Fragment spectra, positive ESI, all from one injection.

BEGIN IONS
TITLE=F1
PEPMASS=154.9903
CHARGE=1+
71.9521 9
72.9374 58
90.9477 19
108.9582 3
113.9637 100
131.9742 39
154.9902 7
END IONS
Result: Likely inorganic or metal-containing ion. (p = 0.80). Retention time: 14.4 min.

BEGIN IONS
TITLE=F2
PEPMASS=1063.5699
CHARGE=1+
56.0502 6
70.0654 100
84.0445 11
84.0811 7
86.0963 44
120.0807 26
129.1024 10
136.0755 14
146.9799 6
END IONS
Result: [M+NH4]+ of C50H71N13O12; a weak lead is Angiotensin ii, CCC(C)C(NC(=O)C(Cc1ccc(O)cc1)NC(=O)C(NC(=O)C(CCCNC(=N)N)NC(=O)C(N)CC(=O)O)C(C)C)C(=O)NC(Cc1cnc[nH]1)C(=O)N1CCCC1C(=O)NC(Cc1ccccc1)C(=O)O or something close to it. (p = 0.52). Retention time: 14.4 min.
Peak formulas, by exact mass: 56.0502 C3H6N+; 70.0654 C4H8N+; 84.0445 C4H6NO+; 84.0811 C5H10N+; 86.0963 C5H12N+; 120.0807 C8H10N+; 129.1024 C6H13N2O+; 136.0755 C8H10NO+
Ranked candidates for C50H71N13O12 [M+NH4]+: Angiotensin ii, CCC(C)C(NC(=O)C(Cc1ccc(O)cc1)NC(=O)C(NC(=O)C(CCCNC(=N)N)NC(=O)C(N)CC(=O)O)C(C)C)C(=O)NC(Cc1cnc[nH]1)C(=O)N1CCCC1C(=O)NC(Cc1ccccc1)C(=O)O: 52%; none of these: 48%

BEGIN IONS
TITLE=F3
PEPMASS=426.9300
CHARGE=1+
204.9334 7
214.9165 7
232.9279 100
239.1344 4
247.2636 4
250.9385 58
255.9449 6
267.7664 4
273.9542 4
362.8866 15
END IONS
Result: Likely inorganic or metal-containing ion. (p = 0.80). Retention time: 14.3 min.

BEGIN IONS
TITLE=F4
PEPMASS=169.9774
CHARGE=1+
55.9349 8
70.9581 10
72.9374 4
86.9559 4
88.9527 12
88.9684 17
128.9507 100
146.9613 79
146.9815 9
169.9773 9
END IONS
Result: Likely inorganic or metal-containing ion. (p = 0.80). Retention time: 14.4 min.

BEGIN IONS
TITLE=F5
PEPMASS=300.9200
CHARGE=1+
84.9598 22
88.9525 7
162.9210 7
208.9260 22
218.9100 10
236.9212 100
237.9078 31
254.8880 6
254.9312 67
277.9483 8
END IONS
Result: Likely inorganic or metal-containing ion. (p = 0.80). Retention time: 14.2 min.

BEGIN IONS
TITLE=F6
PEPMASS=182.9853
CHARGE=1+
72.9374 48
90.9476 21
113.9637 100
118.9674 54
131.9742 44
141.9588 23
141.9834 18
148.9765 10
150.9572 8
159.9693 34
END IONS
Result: Likely inorganic or metal-containing ion. (p = 0.80). Retention time: 14.5 min.

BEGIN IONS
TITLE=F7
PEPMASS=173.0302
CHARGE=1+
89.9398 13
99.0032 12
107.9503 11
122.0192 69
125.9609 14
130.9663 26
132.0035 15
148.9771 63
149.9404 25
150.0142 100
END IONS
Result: Likely inorganic or metal-containing ion. (p = 0.80). Retention time: 14.3 min.

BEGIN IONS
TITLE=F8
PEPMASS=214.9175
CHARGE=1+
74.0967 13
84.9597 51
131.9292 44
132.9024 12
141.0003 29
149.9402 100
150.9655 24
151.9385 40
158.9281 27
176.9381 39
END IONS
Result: Likely inorganic or metal-containing ion. (p = 0.80). Retention time: 14.4 min.

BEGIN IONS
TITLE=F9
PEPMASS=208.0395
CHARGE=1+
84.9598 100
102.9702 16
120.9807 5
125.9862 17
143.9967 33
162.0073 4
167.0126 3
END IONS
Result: Probably not a sample metabolite as such: calcium adduct ion, CaC7H10N3O2+. (p = 0.80). Retention time: 14.6 min.

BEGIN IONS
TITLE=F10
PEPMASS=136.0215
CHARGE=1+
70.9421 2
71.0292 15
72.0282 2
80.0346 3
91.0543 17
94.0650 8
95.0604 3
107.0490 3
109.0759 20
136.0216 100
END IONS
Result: Formula: undetermined. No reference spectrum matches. Retention time: 14.4 min.

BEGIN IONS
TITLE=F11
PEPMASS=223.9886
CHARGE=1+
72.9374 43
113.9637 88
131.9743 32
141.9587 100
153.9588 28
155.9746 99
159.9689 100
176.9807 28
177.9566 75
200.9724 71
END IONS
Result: Likely inorganic or metal-containing ion. (p = 0.80). Retention time: 14.4 min.

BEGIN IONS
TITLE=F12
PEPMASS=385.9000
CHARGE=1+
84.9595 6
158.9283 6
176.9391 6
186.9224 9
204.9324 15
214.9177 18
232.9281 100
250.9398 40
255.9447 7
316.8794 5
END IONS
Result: Likely inorganic or metal-containing ion. (p = 0.80). Retention time: 14.2 min.

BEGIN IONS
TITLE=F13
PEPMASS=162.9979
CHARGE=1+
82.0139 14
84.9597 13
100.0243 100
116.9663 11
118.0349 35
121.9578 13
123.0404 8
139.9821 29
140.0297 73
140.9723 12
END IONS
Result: Likely inorganic or metal-containing ion. A better scan would help confirm this. (p = 0.78). Retention time: 14.4 min.

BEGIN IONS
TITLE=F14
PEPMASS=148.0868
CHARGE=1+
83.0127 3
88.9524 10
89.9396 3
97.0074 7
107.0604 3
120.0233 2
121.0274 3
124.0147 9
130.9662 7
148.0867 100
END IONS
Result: Ion formula C8H10N3+; adduct and structure open. A better scan would help confirm this. Retention time: 14.3 min.

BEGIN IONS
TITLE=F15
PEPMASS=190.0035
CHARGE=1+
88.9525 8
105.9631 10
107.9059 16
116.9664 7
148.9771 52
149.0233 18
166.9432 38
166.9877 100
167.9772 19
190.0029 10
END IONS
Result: Likely inorganic or metal-containing ion. A better scan would help confirm this. (p = 0.78). Retention time: 14.6 min.

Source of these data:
MS platform: Q Exactive
Study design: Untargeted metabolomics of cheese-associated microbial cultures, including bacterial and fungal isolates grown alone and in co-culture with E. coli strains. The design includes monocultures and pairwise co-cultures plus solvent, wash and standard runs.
This injection: run type: blank; method: C18 RP-UHPLC positive, Q Exactive
Dataset: cheese cultures - Jan 2018
Accession: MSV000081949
